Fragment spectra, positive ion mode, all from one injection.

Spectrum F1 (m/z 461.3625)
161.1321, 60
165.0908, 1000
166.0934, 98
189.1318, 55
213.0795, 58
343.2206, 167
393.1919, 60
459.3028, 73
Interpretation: Tentative composition C29H49O4+. (p = 0.72). Retention time: 7.7 min.
Fragment ions: 161.1321: C12H17+; 165.0908: C10H13O2+
Structure candidates for C29H48O4 [M+H]+, most likely first: 0.42 13'-carboxy-alpha-tocopherol, Cc1c(C)c2c(c(C)c1O)CCC(C)(CCCC(C)CCCC(C)CCCC(C)C(=O)O)O2; 0.58 not listed

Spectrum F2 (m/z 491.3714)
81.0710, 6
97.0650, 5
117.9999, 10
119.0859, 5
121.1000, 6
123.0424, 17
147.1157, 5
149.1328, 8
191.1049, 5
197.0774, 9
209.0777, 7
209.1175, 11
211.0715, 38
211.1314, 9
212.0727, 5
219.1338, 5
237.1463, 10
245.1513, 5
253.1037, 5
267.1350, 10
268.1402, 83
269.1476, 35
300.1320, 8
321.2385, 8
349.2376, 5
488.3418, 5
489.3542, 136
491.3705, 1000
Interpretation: Tentative composition C30H51O5+. A better scan would help confirm this. Retention time: 8.9 min.

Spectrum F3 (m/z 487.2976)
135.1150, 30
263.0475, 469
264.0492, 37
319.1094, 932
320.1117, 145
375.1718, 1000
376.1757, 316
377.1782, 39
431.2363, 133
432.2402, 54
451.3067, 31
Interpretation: Tentatively CC(C)(C)c1cc2c(c(C(C)(C)C)c1)OP(=O)(O)Oc1c(cc(C(C)(C)C)cc1C(C)(C)C)C2 (C29H43O4P, [M+H]+). Likely class: Organic phosphoric acids and derivatives. (p = 0.52). Retention time: 8.3 min.
Fragment ions: 263.0475: C13H12O4P+; 319.1094: C17H20O4P+; 375.1718: C21H28O4P+; 431.2363: C25H36O4P+ loss of C4H8
Structure candidates for C29H43O4P [M+H]+, most likely first: 0.52 CC(C)(C)c1cc2c(c(C(C)(C)C)c1)OP(=O)(O)Oc1c(cc(C(C)(C)C)cc1C(C)(C)C)C2; 0.04 CC(C)(C)c1ccc2c(C(C)(C)C)c1Cc1c(C(C)(C)C)ccc(c1C(C)(C)C)OP(=O)(O)O2; 0.04 COP1(=O)Oc2c(cc(C(C)(C)C)cc2C(C)(C)C)-c2cc(C(C)(C)C)cc(C(C)(C)C)c2O1; 0.04 CC(C)(C)c1cc2c(c(C(C)(C)C)c1)Cc1c(cc(C(C)(C)C)cc1C(C)(C)C)OP(=O)(O)O2; 0.36 not listed

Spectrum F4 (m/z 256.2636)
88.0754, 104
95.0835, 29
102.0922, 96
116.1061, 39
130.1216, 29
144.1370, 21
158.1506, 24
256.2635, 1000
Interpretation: [M+H]+ of C16H33NO; a weak lead is amylamine-C11:0, CCCCCCCCCCC(=O)NCCCCC or something close to it. A better scan would help confirm this. (p = 0.69). Retention time: 8.3 min.
Fragment ions: 88.0754: C4H10NO+; 102.0922: C5H12NO+; 116.1061: C6H14NO+; 256.2635: precursor

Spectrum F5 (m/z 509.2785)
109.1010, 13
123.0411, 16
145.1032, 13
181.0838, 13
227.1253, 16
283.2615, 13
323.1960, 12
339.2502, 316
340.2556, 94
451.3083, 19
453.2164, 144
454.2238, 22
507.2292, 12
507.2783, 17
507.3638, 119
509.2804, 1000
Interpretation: Tentative composition C29H43NaO4P+. Another ion of the same compound would help confirm this. Retention time: 8.2 min.

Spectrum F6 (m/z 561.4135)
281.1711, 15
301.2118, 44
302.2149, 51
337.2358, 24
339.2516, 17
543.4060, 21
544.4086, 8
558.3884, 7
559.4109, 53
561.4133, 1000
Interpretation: Tentative composition C34H57O6+. A better scan would help confirm this. Retention time: 8.9 min.

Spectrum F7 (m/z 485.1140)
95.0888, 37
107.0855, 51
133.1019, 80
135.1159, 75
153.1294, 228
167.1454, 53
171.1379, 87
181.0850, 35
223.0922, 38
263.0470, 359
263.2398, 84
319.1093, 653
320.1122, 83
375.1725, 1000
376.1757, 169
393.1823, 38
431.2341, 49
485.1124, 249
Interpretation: Small ions: 171.1379 C10H19O2+, 133.1019 C10H13+, 107.0855 C8H11+. No formula scored well. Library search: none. Retention time: 8.3 min.

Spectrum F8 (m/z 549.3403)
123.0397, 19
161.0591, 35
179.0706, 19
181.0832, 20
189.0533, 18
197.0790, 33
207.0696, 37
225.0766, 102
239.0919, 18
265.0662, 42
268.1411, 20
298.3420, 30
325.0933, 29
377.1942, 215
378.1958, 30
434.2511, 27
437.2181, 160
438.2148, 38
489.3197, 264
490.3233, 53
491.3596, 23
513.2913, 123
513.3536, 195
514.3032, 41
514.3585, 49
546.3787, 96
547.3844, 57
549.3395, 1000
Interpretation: Mass differences fit H2O + NH3 to 514.3032, C2H4O2 to 489.3197. No formula scored well. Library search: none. Retention time: 9.0 min.

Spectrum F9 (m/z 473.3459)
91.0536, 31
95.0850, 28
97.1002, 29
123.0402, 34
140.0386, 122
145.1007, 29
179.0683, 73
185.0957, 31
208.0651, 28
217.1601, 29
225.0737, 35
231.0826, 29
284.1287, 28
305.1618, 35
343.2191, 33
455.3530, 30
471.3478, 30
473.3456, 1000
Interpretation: Small ions: 145.1007 C11H13+, 95.0850 C7H11+, 91.0536 C7H7+. Commonly read as 91.0536 (benzyl or tropylium), though other structures fit. No formula scored well. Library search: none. Retention time: 7.8 min.

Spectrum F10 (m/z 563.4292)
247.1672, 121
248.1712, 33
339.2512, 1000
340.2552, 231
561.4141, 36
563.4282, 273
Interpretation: Tentative composition C32H60NaO6+. (p = 0.59). Retention time: 9.0 min.
Fragment ions: 247.1672: C14H24NaO2+; 563.4282: precursor

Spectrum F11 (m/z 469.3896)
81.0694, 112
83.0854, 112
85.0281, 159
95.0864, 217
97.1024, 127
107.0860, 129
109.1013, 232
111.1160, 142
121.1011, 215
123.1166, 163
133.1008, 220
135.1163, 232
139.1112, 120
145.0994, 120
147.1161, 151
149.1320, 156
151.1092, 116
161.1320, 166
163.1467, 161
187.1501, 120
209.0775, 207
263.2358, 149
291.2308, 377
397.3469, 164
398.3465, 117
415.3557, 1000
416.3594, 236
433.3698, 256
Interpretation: Tentative composition C28H53O5+. (p = 0.71). Retention time: 8.9 min.
Fragment ions: 81.0694: C6H9+; 83.0854: C6H11+; 85.0281: C4H5O2+; 95.0864: C7H11+; 107.0860: C8H11+; 109.1013: C8H13+; 111.1160: C8H15+; 121.1011: C9H13+; 123.1166: C9H15+; 133.1008: C10H13+; 135.1163: C10H15+; 139.1112: C9H15O+; 147.1161: C11H15+; 149.1320: C11H17+; 161.1320: C12H17+; 263.2358: C18H31O+; 397.3469: C28H45O+ loss of H8O4; 415.3557: C28H47O2+ loss of 3 H2O

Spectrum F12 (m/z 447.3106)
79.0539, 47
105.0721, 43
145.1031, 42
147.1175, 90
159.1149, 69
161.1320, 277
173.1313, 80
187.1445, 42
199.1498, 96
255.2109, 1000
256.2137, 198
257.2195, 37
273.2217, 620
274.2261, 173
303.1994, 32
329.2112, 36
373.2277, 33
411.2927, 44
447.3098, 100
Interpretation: Small ions: 161.1320 C12H17+, 147.1175 C11H15+. No formula scored well. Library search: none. Retention time: 7.3 min.

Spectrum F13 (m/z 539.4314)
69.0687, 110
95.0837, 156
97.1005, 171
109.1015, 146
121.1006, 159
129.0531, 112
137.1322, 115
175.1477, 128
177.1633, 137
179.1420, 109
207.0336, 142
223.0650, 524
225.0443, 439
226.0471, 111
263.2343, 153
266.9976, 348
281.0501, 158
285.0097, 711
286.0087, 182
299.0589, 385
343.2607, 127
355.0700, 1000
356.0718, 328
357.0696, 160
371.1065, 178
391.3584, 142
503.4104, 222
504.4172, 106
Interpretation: Mass differences fit 2 H2O to 503.4104. Small ions: 137.1322 C10H17+, 121.1006 C9H13+, 109.1015 C8H13+, 97.1005 C7H13+. No formula scored well. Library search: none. Retention time: 9.0 min.

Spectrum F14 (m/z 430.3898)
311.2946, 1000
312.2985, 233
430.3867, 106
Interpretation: [M]+ of C25H52NO4; a weak lead is bis(2-hydroxyethyl)-methyl-(2-octadecanoyloxyethyl)azanium, CCCCCCCCCCCCCCCCCC(=O)OCC[N+](C)(CCO)CCO or something close to it. (p = 0.62). Retention time: 8.0 min.
Fragment ions: 311.2946: C20H39O2+; 430.3867: precursor
Structure candidates, most likely first: 0.62 bis(2-hydroxyethyl)-methyl-(2-octadecanoyloxyethyl)azanium, CCCCCCCCCCCCCCCCCC(=O)OCC[N+](C)(CCO)CCO as [M]+; 0.04 2-(2-prop-2-enoxyethoxy)ethyl octadecanoate, C=CCOCCOCCOC(=O)CCCCCCCCCCCCCCCCC as [M+NH4]+; 0.03 2-[2-[2-(methylamino)ethoxy]ethoxy]ethyl octadecanoate, CCCCCCCCCCCCCCCCCC(=O)OCCOCCOCCNC as [M+H]+; 0.31 not listed

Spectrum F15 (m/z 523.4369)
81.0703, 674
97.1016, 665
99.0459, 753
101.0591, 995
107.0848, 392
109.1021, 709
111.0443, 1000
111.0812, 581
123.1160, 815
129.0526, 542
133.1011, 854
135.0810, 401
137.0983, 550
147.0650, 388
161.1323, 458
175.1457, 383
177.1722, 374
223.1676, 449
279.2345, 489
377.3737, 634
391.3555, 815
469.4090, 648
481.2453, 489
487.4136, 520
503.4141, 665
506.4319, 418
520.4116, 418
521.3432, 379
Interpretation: Tentative composition C32H59O5+. A better scan would help confirm this. Retention time: 9.2 min.

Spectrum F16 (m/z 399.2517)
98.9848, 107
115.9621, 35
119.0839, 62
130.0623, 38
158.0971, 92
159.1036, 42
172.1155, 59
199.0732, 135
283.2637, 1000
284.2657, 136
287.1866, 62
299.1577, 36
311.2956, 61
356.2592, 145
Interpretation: Tentative composition C18H40O7P+. Much of the strong signal is not assigned to this ion. Retention time: 7.3 min.

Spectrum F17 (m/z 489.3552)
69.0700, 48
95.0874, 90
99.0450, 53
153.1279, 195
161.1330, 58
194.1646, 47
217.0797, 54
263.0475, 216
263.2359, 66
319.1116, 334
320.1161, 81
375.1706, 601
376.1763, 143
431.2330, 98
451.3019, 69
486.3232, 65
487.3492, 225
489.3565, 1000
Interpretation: Small ions: 161.1330 C12H17+, 153.1279 C10H17O+, 69.0700 C5H9+. No formula scored well. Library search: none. Retention time: 8.3 min.

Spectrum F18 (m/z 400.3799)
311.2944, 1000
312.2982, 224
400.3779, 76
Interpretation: [M]+ of C24H50NO3; a weak lead is 2-hydroxyethyl-dimethyl-(2-octadecanoyloxyethyl)azanium, CCCCCCCCCCCCCCCCCC(=O)OCC[N+](C)(C)CCO or something close to it. (p = 0.59). Retention time: 8.2 min.
Fragment ions: 311.2944: C20H39O2+ loss of C4H11NO; 400.3779: precursor
Structure candidates for C24H50NO3 [M]+, most likely first: 0.59 2-hydroxyethyl-dimethyl-(2-octadecanoyloxyethyl)azanium, CCCCCCCCCCCCCCCCCC(=O)OCC[N+](C)(C)CCO; 0.41 not listed

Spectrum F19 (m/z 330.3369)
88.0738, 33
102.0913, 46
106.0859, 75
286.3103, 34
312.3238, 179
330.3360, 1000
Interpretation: Likely formula C20H43NO2 ([M+H]+, ion C20H44NO2+). Retention time: 7.0 min.

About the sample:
Sample origin: Homo sapiens
Acquired on: maXis
Preparation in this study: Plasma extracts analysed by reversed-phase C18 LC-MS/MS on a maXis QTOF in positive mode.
Sample metadata: material: blood plasma; method: C18 reversed phase, positive mode, maXis QTOF
Study: ONR - Human-Plasma - QTOF
Tags: human, plasma
Repository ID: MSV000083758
